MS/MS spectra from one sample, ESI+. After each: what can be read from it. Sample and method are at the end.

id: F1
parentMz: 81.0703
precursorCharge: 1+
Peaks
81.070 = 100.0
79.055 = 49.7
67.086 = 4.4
The ion is C6H9+. Eluted at 345 s.

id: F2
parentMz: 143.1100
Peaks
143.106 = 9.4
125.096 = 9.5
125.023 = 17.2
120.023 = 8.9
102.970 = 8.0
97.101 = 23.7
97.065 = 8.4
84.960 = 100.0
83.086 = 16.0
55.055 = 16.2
No confident match or formula. Eluted at 346 s.

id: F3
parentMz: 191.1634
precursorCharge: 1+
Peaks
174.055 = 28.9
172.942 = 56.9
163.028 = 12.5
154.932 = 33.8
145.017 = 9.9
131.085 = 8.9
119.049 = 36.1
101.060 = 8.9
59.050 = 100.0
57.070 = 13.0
Tentative composition C10H23O3+. Much of the strong signal is not assigned to this ion. Eluted at 347 s.

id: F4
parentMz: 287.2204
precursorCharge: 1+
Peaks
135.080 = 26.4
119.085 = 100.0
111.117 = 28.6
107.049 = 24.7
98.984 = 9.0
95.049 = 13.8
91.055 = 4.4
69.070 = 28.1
Likely 2,2,4-Trimethyl-1,3-pentadienol diisobutyrate, CC(C)C(=O)OCC(C)(C)C(OC(=O)C(C)C)C(C)C (C16H30O4, [M+H]+). Eluted at 347 s.
Candidates for C16H30O4 [M+H]+, with the chance of each: 2,2,4-Trimethyl-1,3-pentadienol diisobutyrate, CC(C)C(=O)OCC(C)(C)C(OC(=O)C(C)C)C(C)C: 0.81 | something else: 0.19
Annotated peaks: 69.070: C5H9+ | 91.055: C7H7+ | 95.049: C6H7O+ | 107.049: C7H7O+ | 111.117: C8H15+ | 119.085: C9H11+ | 135.080: C9H11O+

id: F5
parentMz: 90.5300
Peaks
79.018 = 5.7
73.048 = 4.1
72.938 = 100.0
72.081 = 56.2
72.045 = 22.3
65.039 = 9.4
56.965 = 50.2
No confident match or formula. Eluted at 347 s.

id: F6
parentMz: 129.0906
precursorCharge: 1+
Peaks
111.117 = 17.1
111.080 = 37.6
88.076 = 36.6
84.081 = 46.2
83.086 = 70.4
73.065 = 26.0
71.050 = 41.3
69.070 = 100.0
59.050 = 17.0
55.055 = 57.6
Neutral losses: H2O to 111.080, CH2O2 to 83.086, C2H4O2 to 69.070. By mass alone: 111.080 C7H11O+, 88.076 C4H10NO+, 84.081 C5H10N+, 83.086 C6H11+, 73.065 C4H9O+, 71.050 C4H7O+, 69.070 C5H9+, 59.050 C3H7O+, 55.055 C4H7+. Eluted at 348 s.

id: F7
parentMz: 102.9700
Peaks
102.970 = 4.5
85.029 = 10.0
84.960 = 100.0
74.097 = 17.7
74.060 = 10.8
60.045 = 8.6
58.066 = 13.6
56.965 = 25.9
Neutral losses: H2O to 84.960, CH2O2 to 56.965. Eluted at 350 s.

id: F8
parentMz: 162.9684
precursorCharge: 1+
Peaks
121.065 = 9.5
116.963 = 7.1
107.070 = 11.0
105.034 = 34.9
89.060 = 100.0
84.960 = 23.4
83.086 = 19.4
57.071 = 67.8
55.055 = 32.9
No confident match or formula. Eluted at 353 s.

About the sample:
Listed for the study as a whole: Bacteria, Fungi
Acquired on: Q Exactive Plus
Study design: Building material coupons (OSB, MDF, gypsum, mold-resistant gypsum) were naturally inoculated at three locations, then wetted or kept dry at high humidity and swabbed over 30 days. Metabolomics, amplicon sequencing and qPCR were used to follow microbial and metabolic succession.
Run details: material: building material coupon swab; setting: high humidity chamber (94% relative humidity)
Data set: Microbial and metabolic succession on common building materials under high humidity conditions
